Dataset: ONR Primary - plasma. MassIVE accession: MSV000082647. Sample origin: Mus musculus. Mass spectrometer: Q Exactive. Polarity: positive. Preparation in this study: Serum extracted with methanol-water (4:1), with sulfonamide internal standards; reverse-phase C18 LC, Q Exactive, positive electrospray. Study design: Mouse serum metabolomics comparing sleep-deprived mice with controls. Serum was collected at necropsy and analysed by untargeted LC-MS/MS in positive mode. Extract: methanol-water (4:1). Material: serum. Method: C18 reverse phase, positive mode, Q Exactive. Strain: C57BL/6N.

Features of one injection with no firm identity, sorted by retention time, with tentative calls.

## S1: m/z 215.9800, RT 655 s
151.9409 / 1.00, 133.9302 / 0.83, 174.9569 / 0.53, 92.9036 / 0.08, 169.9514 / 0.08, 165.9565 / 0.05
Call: Likely inorganic or metal-containing ion. Estimated probability 0.80.

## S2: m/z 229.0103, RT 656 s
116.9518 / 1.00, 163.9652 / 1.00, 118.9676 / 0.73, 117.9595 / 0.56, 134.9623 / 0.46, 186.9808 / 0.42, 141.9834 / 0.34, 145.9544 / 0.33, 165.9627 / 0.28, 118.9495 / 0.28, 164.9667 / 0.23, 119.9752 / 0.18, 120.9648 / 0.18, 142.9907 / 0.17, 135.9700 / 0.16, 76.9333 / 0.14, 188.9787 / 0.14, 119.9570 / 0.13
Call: Likely inorganic or metal-containing ion. Estimated probability 0.80.

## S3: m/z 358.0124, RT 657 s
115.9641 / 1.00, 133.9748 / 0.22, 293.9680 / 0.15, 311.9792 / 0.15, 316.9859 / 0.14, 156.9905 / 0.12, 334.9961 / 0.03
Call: Likely inorganic or metal-containing ion. Estimated probability 0.80.

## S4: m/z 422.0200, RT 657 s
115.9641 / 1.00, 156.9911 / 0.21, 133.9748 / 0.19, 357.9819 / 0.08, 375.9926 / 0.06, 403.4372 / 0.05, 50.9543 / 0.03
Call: Likely inorganic or metal-containing ion. Estimated probability 0.80.

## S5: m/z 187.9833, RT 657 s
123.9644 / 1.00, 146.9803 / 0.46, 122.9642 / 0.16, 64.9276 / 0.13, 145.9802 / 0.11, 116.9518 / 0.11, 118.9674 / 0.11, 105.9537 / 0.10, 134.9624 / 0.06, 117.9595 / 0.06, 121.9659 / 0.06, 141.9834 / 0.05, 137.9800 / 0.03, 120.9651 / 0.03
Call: Likely inorganic or metal-containing ion. Estimated probability 0.80.

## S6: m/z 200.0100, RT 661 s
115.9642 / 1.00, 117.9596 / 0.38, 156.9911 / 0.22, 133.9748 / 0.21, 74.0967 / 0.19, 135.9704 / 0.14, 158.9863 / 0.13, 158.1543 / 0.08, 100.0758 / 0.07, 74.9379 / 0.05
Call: Likely inorganic or metal-containing ion. Estimated probability 0.80.

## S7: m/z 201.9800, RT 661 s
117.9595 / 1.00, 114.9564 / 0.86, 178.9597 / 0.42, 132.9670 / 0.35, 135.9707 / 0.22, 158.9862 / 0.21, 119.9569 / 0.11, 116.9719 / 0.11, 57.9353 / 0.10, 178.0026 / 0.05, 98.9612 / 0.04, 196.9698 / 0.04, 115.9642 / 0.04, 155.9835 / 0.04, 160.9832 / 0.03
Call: Likely inorganic or metal-containing ion. Estimated probability 0.80.

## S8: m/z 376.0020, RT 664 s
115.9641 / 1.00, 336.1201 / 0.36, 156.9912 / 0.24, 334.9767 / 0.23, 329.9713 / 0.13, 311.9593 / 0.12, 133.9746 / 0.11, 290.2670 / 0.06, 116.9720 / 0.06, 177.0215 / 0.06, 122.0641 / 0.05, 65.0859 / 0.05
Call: Likely inorganic or metal-containing ion. Estimated probability 0.80.
